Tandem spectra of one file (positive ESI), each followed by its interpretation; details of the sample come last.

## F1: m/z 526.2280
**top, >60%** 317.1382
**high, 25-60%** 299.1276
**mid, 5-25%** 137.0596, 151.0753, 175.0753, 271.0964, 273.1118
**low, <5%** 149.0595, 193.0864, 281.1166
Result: Tentatively 4,7'-Epoxy-3'-methoxy-4',5,9,9'-lignanetetrol 9'-glucoside, COc1cc(C2Oc3c(O)cc(CCCO)cc3C2COC2OC(CO)C(O)C(O)C2O)ccc1O or a related isomer (C25H32O11, [M+NH4]+). Observed at 3.8 min.
Chance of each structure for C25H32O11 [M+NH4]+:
  0.28 4,7'-Epoxy-3'-methoxy-4',5,9,9'-lignanetetrol 9'-glucoside, COc1cc(C2Oc3c(O)cc(CCCO)cc3C2COC2OC(CO)C(O)C(O)C2O)ccc1O
  0.04 Massonianoside D, COc1cc(C2Oc3c(O)cc(CCCO)cc3C2CO)ccc1OC1OC(CO)C(O)C(O)C1O
  0.68 none of these
Annotated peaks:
  317.1382 = C18H21O5+
  299.1276 = C18H19O4+
  273.1118 = C16H17O4+
  271.0964 = C16H15O4+
  175.0753 = C11H11O2+
  151.0753 = C9H11O2+
  137.0596 = C8H9O2+

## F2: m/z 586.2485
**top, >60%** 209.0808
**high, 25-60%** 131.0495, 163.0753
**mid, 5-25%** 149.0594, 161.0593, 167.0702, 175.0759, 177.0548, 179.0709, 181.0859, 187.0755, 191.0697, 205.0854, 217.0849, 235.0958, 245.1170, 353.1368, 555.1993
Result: Tentatively COc1cc(C=CCO)ccc1OC(CO)C(OC1OC(CO)C(O)C(O)C1O)c1cc(OC)c(O)c(OC)c1 or a related isomer (C27H36O13, [M+NH4]+). Observed at 3.9 min.
Chance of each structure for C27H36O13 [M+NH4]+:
  0.15 COc1cc(C=CCO)ccc1OC(CO)C(OC1OC(CO)C(O)C(O)C1O)c1cc(OC)c(O)c(OC)c1
  0.07 COc1cc(C=CCO)ccc1OC(CO)C(O)c1cc(OC)c(OC2OC(CO)C(O)C(O)C2O)c(OC)c1
  0.04 Guaiacylglycerol beta-sinapyl ether 7-O-glucoside, COc1cc(C(OC2OC(CO)C(O)C(O)C2O)C(CO)Oc2c(OC)cc(C=CCO)cc2OC)ccc1O
  0.03 Citrusin B, COc1cc(C(O)C(CO)Oc2c(OC)cc(C=CCO)cc2OC)ccc1OC1OC(CO)C(O)C(O)C1O
  0.71 none of these
Annotated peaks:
  245.1170 = C15H17O3+
  235.0958 = C13H15O4+
  217.0849 = C13H13O3+
  209.0808 = C11H13O4+
  205.0854 = C12H13O3+
  191.0697 = C11H11O3+
  187.0755 = C12H11O2+
  181.0859 = C10H13O3+
  179.0709 = C10H11O3+
  177.0548 = C10H9O3+
  175.0759 = C11H11O2+
  167.0702 = C9H11O3+
  163.0753 = C10H11O2+
  161.0593 = C10H9O2+
  149.0594 = C9H9O2+
  131.0495 = C9H7O+

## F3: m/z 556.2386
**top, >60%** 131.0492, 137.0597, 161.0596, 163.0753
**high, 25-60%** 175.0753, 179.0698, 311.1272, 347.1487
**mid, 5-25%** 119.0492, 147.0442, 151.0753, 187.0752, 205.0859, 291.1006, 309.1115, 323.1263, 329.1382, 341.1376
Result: Tentatively COc1cc(C(OC2OC(CO)C(O)C(O)C2O)C(CO)Oc2ccc(C=CCO)cc2OC)ccc1O or a related isomer (C26H34O12, [M+NH4]+). Observed at 3.8 min.
Chance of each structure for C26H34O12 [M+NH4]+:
  0.30 Citrusin A, COc1cc(C=CCO)ccc1OC(CO)C(O)c1ccc(OC2OC(CO)C(O)C(O)C2O)c(OC)c1
  0.13 COc1ccc(C(OC2OC(CO)C(O)C(O)C2O)C(CO)Oc2ccc(C=CCO)cc2OC)cc1O
  0.11 COc1cc(C(OC2OC(CO)C(O)C(O)C2O)C(CO)Oc2ccc(C=CCO)cc2OC)ccc1O
  0.07 COc1cc(C(O)C(CO)Oc2ccc(C=CCOC3OC(CO)C(O)C(O)C3O)cc2OC)ccc1O
  0.07 COc1cc(C(O)C(COC2OC(CO)C(O)C(O)C2O)Oc2ccc(C=CCO)cc2OC)ccc1O
  0.32 none of these
Annotated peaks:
  347.1487 = C19H23O6+
  329.1382 = C19H21O5+
  291.1006 = C19H15O3+
  205.0859 = C12H13O3+
  187.0752 = C12H11O2+
  179.0698 = C10H11O3+
  175.0753 = C11H11O2+
  163.0753 = C10H11O2+
  161.0596 = C10H9O2+
  151.0753 = C9H11O2+
  147.0442 = C9H7O2+
  137.0597 = C8H9O2+
  131.0492 = C9H7O+
  119.0492 = C8H7O+

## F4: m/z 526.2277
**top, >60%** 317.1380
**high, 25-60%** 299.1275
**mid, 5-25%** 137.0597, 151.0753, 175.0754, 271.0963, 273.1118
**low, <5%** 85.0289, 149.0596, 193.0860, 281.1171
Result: Tentatively 4,7'-Epoxy-3'-methoxy-4',5,9,9'-lignanetetrol 9'-glucoside, COc1cc(C2Oc3c(O)cc(CCCO)cc3C2COC2OC(CO)C(O)C(O)C2O)ccc1O or a related isomer (C25H32O11, [M+NH4]+). Observed at 3.8 min.
Chance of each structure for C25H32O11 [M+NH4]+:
  0.28 4,7'-Epoxy-3'-methoxy-4',5,9,9'-lignanetetrol 9'-glucoside, COc1cc(C2Oc3c(O)cc(CCCO)cc3C2COC2OC(CO)C(O)C(O)C2O)ccc1O
  0.04 Massonianoside D, COc1cc(C2Oc3c(O)cc(CCCO)cc3C2CO)ccc1OC1OC(CO)C(O)C(O)C1O
  0.68 none of these
Annotated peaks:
  317.1380 = C18H21O5+
  299.1275 = C18H19O4+
  273.1118 = C16H17O4+
  271.0963 = C16H15O4+
  175.0754 = C11H11O2+
  151.0753 = C9H11O2+
  137.0597 = C8H9O2+

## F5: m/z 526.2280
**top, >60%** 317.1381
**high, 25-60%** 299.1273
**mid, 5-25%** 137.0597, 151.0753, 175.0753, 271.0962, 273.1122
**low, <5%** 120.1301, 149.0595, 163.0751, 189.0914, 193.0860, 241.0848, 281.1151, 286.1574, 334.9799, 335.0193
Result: Tentatively 4,7'-Epoxy-3'-methoxy-4',5,9,9'-lignanetetrol 9'-glucoside, COc1cc(C2Oc3c(O)cc(CCCO)cc3C2COC2OC(CO)C(O)C(O)C2O)ccc1O or a related isomer (C25H32O11, [M+NH4]+). Class: 2-arylbenzofuran flavonoids. Observed at 3.9 min.
Chance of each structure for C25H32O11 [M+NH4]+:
  0.28 4,7'-Epoxy-3'-methoxy-4',5,9,9'-lignanetetrol 9'-glucoside, COc1cc(C2Oc3c(O)cc(CCCO)cc3C2COC2OC(CO)C(O)C(O)C2O)ccc1O
  0.04 Massonianoside D, COc1cc(C2Oc3c(O)cc(CCCO)cc3C2CO)ccc1OC1OC(CO)C(O)C(O)C1O
  0.68 none of these
Annotated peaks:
  317.1381 = C18H21O5+
  299.1273 = C18H19O4+
  273.1122 = C16H17O4+
  271.0962 = C16H15O4+
  175.0753 = C11H11O2+
  151.0753 = C9H11O2+
  137.0597 = C8H9O2+

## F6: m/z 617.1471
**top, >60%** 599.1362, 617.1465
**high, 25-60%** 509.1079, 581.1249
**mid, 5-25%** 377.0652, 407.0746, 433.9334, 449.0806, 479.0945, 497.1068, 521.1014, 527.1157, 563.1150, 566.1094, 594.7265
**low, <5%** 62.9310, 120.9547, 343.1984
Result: Likely Vicenin 2, O=c1cc(-c2ccc(O)cc2)oc2c(C3OC(CO)C(O)C(O)C3O)c(O)c(C3OC(CO)C(O)C(O)C3O)c(O)c12 (C27H30O15, [M+Na]+). Observed at 3.8 min.
Chance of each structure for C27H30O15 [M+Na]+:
  0.82 Vicenin 2, O=c1cc(-c2ccc(O)cc2)oc2c(C3OC(CO)C(O)C(O)C3O)c(O)c(C3OC(CO)C(O)C(O)C3O)c(O)c12
  0.04 O=c1c(-c2ccc(O)cc2)coc2c(C3OC(CO)C(O)C(O)C3O)c(O)c(C3OC(CO)C(O)C(O)C3O)c(O)c12
  0.14 none of these
Annotated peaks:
  617.1465 = C27H30NaO15+ precursor
  599.1362 = C27H28NaO14+
  479.0945 = C23H20NaO10+
  407.0746 = C20H16NaO8+

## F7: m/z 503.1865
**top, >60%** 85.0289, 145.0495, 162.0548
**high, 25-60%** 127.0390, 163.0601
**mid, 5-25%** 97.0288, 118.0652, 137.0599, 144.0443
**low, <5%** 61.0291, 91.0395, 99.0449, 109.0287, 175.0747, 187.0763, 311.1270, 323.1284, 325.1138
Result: Best ion formula, uncertain: C24H32NaO10+. This ion alone may not settle the call. Observed at 3.8 min.
Annotated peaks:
  325.1138 = C12H21O10+
  311.1270 = C19H19O4+
  145.0495 = C6H9O4+
  137.0599 = C8H9O2+
  127.0390 = C6H7O3+
  97.0288 = C5H5O2+
  85.0289 = C4H5O2+

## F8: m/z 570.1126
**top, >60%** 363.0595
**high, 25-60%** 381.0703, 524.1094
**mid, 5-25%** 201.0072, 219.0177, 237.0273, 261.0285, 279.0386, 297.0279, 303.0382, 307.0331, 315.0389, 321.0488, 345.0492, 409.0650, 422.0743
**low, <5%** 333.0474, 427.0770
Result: Tentative formulas, best first: C20H28NO16S+ (95% of fragment height). Observed at 3.8 min.

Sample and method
Organism: Satureja montana
Instrument: Orbitrap Fusion
Study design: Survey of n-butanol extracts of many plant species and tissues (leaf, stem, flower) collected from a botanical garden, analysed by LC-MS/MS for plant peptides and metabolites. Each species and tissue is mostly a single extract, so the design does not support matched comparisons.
Material: flower
Setting: botanical garden, adult live plants
Dataset: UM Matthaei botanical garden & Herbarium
